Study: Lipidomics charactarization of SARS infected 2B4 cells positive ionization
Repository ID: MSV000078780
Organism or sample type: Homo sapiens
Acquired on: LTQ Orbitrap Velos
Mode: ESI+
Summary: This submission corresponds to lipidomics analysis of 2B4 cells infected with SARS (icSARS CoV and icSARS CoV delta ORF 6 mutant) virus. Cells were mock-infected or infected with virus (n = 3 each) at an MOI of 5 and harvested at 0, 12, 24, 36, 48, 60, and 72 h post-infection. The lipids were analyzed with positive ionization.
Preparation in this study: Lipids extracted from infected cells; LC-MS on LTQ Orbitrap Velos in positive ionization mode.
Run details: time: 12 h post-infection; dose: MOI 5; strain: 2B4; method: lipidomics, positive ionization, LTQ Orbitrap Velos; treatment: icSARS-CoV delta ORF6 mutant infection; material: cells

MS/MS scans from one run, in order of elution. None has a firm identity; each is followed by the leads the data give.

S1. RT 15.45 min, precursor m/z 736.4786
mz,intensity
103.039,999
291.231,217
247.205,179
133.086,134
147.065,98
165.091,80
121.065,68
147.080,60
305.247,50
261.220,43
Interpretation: Tentative composition C37H70NO13+. A better scan would help confirm this.
Peak assignments: m/z 103.039 C4H7O3+; m/z 121.065 C8H9O+; m/z 133.086 C6H13O3+; m/z 147.065 C6H11O4+; m/z 147.080 C10H11O+; m/z 165.091 C10H13O2+; m/z 247.205 C17H27O+; m/z 261.220 C18H29O+; m/z 291.231 C19H31O2+; m/z 305.247 C20H33O2+
Candidates for C37H66O13 [M+NH4]+, with the chance of each: CCCCCCCCCc1ccc(OCCOCCOCCOCCOCCOCCOCCOCCOCCOCCOCC(=O)O)cc1 (20%); CCC(C)CCC(CC)c1ccc(OCCOCCOCCOCCOCCOCCOCCOCCOCCOCCOCC(=O)O)cc1 (3%); other (77%)

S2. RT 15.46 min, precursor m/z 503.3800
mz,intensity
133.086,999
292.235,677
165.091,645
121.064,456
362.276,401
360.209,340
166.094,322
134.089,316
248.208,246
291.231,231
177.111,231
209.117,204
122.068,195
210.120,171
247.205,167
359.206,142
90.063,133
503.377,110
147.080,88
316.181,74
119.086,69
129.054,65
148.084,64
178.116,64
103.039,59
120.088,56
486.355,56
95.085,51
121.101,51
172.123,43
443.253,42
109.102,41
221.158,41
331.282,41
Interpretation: Low-mass fragments fit 129.054 C6H9O3+, 121.101 C9H13+, 121.064 C8H9O+, 119.086 C9H11+, 103.039 C4H7O3+, 95.085 C7H11+. No formula scored well. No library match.

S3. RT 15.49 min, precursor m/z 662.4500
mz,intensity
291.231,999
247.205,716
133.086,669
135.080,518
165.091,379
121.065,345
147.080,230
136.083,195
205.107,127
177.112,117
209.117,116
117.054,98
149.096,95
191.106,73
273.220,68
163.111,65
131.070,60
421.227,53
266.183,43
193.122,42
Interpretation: Low-mass fragments fit 163.111 C11H15O+, 121.065 C8H9O+, 117.054 C5H9O3+. No formula scored well. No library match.

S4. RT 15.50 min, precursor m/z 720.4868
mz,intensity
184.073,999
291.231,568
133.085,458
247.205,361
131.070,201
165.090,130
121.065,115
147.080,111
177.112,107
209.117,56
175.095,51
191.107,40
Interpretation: Low-mass fragments fit 131.070 C6H11O3+, 121.065 C8H9O+. No formula scored well. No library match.

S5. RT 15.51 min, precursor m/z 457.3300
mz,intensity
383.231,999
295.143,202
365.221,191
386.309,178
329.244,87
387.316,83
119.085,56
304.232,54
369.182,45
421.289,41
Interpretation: Tentative composition C29H45O4+. Some main peaks are unassigned, so the spectrum may be mixed.

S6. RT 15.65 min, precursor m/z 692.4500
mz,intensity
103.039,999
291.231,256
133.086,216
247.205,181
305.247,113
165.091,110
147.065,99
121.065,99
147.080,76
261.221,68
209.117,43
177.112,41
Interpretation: Low-mass fragments fit 133.086 C6H13O3+, 121.065 C8H9O+, 103.039 C4H7O3+. Tentative formulas, best first: C42H62NO7+, score 0.39; C35H67NO10P+, score 0.21. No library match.

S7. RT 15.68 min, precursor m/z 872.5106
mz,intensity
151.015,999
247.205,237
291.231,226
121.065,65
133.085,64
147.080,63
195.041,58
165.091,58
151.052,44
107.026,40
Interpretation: Tentative composition C48H74NO13+. A better scan would help confirm this. Some main peaks are unassigned, so the spectrum may be mixed.

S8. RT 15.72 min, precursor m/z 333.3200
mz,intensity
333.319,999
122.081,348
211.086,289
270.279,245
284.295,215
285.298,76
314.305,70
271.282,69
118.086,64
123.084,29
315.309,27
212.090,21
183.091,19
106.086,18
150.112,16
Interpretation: Low-mass fragments fit 122.081 C4H12NO3+, 118.086 C5H12NO2+, 106.086 C4H12NO2+. No formula scored well. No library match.

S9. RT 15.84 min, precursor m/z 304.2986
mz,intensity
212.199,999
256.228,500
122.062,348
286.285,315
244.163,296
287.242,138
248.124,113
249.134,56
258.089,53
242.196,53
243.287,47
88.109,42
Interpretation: Ion formula C21H38N+; adduct and structure open. A better scan would help confirm this. Some main peaks are unassigned, so the spectrum may be mixed.

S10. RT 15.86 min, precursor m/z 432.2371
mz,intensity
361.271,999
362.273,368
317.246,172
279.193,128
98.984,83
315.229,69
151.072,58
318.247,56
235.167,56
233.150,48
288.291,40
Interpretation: Tentative composition C24H34NO6+. A better scan would help confirm this.

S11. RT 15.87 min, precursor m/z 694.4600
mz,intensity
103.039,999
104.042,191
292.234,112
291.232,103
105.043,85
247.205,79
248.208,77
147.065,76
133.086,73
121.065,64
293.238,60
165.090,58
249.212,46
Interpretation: Low-mass fragments fit 133.086 C6H13O3+, 121.065 C8H9O+, 103.039 C4H7O3+. No formula scored well. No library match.

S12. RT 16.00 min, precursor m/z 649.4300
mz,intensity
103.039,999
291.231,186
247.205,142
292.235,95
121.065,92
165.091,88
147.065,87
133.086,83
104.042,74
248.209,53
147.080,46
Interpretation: Low-mass fragments fit 133.086 C6H13O3+, 121.065 C8H9O+, 103.039 C4H7O3+. No formula scored well. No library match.

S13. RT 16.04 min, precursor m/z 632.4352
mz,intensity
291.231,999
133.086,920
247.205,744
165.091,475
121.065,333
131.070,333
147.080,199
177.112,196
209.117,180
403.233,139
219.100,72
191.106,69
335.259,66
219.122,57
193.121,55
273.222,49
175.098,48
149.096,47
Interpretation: Ion C33H62NO10+, likely [M+NH4]+ of C33H58O10; structure open.
Peak assignments: m/z 121.065 C8H9O+; m/z 131.070 C6H11O3+; m/z 133.086 C6H13O3+; m/z 147.080 C10H11O+; m/z 149.096 C10H13O+; m/z 165.091 C10H13O2+; m/z 177.112 C8H17O4+; m/z 191.106 C12H15O2+; m/z 209.117 C12H17O3+; m/z 219.100 C13H15O3+; m/z 219.122 C10H19O5+; m/z 247.205 C17H27O+; m/z 273.222 C19H29O+; m/z 291.231 C19H31O2+; m/z 335.259 C21H35O3+; m/z 403.233 C20H35O8+
Candidates for C33H58O10 [M+NH4]+, with the chance of each: CCCCCCCCCc1ccc(OCCOCCOCCOCCOCCOCCOCCOCCC(=O)OC)cc1 (48%); CCCCCCCCCc1ccc(OCCOCCOCCOCCOCCOCCOCCOCCOCC=O)cc1 (7%); CCCCCCCCCc1ccc(OCCOCCOCCOCCOCCOCCOCCOCCOC(C)=O)cc1 (4%); other (41%)

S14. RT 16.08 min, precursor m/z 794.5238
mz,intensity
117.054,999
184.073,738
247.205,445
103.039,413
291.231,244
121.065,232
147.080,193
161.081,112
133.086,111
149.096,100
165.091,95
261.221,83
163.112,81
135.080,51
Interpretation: Low-mass fragments fit 163.112 C11H15O+, 135.080 C9H11O+, 133.086 C6H13O3+, 121.065 C8H9O+, 117.054 C5H9O3+, 103.039 C4H7O3+. No formula scored well. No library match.

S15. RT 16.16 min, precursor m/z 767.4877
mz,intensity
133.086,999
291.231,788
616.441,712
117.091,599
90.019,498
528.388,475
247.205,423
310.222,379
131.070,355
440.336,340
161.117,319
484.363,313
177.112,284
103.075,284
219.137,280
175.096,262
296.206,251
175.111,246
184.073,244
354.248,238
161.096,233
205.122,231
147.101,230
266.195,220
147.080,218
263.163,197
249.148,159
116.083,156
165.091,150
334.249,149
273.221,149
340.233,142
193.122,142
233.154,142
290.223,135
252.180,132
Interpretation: Low-mass fragments fit 161.117 C8H17O3+, 133.086 C6H13O3+, 131.070 C6H11O3+, 117.091 C6H13O2+, 103.075 C5H11O2+. No formula scored well. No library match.

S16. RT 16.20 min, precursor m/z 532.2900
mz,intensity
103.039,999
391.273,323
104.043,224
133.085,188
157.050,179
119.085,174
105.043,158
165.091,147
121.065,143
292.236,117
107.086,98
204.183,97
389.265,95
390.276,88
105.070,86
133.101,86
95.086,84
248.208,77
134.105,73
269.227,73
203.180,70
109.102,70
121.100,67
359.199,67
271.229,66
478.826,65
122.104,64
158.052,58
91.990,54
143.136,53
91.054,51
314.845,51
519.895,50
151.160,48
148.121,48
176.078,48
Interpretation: Precursor loses C2H8NO4P to 391.273. Low-mass fragments fit 133.101 C10H13+, 121.100 C9H13+, 121.065 C8H9O+, 119.085 C9H11+, 109.102 C8H13+, 107.086 C8H11+, 105.070 C8H9+, 103.039 C4H7O3+, 95.086 C7H11+, 91.054 C7H7+. No formula scored well. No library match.
